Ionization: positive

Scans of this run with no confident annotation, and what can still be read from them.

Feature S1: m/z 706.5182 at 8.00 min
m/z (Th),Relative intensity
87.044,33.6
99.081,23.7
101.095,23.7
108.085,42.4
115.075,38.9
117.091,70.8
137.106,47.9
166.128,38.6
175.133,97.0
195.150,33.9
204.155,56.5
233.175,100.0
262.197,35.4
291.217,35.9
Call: Small ions: 99.081 C6H11O+, 87.044 C4H7O2+.

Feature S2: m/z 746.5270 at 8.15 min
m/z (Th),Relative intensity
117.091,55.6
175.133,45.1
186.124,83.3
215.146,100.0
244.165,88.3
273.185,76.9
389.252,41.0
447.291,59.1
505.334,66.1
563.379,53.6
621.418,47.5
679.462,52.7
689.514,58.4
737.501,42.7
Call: Small ions: 117.091 C6H13O2+.

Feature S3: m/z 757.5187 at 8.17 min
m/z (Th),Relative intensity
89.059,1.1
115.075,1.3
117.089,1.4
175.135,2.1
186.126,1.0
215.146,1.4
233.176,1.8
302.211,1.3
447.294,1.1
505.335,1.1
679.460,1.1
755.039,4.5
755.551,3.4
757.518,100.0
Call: Small ions: 89.059 C4H9O2+.

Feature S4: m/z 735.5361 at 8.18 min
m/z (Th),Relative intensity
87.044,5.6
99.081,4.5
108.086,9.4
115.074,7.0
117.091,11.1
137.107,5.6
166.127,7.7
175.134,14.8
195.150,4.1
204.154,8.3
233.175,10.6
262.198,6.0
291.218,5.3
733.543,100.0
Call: Small ions: 137.107 C8H13N2+, 117.091 C6H13O2+, 87.044 C4H7O2+.

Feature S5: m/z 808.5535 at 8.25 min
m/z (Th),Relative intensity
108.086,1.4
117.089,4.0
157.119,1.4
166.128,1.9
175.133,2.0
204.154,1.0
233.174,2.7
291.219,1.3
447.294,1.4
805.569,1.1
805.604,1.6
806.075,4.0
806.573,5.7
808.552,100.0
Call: Unassigned.

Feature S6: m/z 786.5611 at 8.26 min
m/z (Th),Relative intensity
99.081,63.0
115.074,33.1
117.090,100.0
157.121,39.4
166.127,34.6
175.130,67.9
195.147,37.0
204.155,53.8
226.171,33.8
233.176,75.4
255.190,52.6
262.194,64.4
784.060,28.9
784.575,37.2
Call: Small ions: 99.081 C6H11O+.

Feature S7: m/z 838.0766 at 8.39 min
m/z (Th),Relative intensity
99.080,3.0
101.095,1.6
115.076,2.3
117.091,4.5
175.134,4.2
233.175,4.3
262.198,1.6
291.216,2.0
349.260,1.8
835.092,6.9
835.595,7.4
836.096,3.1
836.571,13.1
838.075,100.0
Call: Small ions: 115.076 C6H11O2+.

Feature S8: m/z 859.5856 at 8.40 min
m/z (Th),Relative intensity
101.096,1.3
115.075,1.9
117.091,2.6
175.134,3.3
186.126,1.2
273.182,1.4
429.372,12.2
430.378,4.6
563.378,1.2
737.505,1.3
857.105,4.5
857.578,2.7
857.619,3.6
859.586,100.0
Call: Small ions: 117.091 C6H13O2+, 101.096 C6H13O+.

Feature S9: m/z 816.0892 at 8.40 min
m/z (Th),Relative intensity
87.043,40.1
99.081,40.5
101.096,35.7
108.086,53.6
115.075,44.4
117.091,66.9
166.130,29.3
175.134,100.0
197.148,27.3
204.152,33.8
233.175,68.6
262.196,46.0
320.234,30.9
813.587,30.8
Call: Small ions: 117.091 C6H13O2+, 101.096 C6H13O+, 99.081 C6H11O+.

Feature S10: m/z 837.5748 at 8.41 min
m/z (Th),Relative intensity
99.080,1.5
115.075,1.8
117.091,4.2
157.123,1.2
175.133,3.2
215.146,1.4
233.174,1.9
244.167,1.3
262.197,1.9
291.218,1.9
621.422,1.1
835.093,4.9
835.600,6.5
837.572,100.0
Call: Small ions: 157.123 C9H17O2+, 117.091 C6H13O2+.

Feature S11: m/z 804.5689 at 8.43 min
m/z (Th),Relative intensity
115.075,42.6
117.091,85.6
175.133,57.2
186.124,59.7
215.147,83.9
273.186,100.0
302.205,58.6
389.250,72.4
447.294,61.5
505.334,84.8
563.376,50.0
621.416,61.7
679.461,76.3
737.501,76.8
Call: Small ions: 117.091 C6H13O2+.

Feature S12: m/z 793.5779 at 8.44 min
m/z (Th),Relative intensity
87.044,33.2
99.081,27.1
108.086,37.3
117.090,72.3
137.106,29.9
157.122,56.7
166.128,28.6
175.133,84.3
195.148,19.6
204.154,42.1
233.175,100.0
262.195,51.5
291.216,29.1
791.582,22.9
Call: Small ions: 99.081 C6H11O+, 87.044 C4H7O2+.

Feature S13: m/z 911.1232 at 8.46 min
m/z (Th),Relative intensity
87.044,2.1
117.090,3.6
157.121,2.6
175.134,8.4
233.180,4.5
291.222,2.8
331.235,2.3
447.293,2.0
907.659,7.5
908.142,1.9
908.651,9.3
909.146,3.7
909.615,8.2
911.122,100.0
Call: Small ions: 87.044 C4H7O2+.

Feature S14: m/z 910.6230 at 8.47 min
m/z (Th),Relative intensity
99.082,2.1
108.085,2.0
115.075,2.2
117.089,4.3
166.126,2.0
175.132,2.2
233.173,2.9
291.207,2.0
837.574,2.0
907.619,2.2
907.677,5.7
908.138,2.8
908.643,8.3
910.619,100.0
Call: Small ions: 115.075 C6H11O2+.

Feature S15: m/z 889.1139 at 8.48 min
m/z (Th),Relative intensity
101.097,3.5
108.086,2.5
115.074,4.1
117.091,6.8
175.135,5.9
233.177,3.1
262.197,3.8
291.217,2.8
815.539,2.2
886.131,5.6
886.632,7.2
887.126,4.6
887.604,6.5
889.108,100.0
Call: Small ions: 101.097 C6H13O+.

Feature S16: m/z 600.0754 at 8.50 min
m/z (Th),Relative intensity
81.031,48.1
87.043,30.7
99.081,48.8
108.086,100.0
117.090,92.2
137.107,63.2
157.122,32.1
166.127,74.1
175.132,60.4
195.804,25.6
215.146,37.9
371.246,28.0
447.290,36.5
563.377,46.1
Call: Small ions: 137.107 C8H13N2+, 99.081 C6H11O+.

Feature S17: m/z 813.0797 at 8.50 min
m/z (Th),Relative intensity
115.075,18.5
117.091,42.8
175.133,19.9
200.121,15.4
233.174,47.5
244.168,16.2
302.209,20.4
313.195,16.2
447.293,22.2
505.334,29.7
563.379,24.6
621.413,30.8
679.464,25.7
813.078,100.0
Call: Small ions: 115.075 C6H11O2+.

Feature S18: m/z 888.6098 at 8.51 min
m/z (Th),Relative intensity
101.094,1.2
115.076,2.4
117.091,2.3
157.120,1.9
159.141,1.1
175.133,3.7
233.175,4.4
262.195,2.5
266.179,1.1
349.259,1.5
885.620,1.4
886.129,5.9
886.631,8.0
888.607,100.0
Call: Small ions: 117.091 C6H13O2+, 115.076 C6H11O2+.

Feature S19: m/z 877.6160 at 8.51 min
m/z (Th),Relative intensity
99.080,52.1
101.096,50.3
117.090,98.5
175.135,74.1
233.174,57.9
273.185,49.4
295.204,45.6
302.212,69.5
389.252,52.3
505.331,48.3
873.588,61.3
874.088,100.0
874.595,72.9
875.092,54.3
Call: Small ions: 101.096 C6H13O+.

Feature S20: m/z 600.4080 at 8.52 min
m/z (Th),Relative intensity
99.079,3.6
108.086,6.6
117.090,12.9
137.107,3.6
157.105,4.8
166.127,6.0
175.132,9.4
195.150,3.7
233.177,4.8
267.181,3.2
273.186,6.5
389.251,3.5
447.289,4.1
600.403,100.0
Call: Small ions: 137.107 C8H13N2+.

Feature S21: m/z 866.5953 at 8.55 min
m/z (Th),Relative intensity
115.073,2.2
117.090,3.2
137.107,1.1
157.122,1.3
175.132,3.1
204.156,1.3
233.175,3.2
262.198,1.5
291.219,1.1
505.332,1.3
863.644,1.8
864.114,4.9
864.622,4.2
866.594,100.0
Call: Small ions: 157.122 C9H17O2+, 137.107 C8H13N2+.

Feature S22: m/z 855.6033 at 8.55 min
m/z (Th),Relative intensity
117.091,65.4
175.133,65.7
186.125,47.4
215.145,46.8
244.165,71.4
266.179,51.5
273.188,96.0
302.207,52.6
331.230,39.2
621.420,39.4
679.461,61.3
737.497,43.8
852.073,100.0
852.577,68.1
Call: Small ions: 117.091 C6H13O2+.

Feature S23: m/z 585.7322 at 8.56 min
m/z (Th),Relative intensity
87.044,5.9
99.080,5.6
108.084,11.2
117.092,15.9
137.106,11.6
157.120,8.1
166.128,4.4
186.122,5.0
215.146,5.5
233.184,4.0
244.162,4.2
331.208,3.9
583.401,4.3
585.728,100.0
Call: Small ions: 117.092 C6H13O2+, 99.080 C6H11O+, 87.044 C4H7O2+.

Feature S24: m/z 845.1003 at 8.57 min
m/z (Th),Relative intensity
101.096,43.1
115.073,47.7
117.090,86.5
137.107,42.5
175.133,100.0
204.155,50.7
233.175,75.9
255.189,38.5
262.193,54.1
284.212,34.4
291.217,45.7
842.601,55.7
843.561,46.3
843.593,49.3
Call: Small ions: 137.107 C8H13N2+.

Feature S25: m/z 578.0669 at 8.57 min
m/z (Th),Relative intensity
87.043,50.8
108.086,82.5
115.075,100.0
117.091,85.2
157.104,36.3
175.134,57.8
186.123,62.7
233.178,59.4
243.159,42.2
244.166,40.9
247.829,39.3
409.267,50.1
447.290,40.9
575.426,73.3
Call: Small ions: 117.091 C6H13O2+, 87.043 C4H7O2+.

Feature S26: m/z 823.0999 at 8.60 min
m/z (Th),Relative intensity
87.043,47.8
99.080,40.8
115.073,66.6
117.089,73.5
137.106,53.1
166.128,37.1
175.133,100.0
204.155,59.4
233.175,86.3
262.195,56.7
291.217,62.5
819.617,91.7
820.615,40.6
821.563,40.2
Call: No annotation.

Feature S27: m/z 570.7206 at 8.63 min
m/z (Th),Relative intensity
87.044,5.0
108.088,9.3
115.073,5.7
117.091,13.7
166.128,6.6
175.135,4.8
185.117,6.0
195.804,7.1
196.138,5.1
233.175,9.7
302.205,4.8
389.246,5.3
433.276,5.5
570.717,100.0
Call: Small ions: 117.091 C6H13O2+, 87.044 C4H7O2+.

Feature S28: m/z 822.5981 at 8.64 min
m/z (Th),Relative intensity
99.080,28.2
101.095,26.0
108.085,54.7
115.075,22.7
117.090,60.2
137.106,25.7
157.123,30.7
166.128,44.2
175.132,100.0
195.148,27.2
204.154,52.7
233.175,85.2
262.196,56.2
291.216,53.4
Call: Ion formula probably C47H85NO8P+. A better scan would help confirm this. Confidence 0.73.
Assigned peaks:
- 291.216 C15H31O5+
- 233.175 C12H25O4+
- 175.132 C9H19O3+
- 157.123 C9H17O2+
- 117.090 C6H13O2+
- 115.075 C6H11O2+
- 99.080 C6H11O+

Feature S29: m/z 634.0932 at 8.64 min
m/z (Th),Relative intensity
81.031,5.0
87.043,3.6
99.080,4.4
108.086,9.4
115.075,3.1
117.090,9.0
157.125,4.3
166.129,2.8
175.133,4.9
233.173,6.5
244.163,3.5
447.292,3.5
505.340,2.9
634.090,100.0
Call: Small ions: 115.075 C6H11O2+, 99.080 C6H11O+.
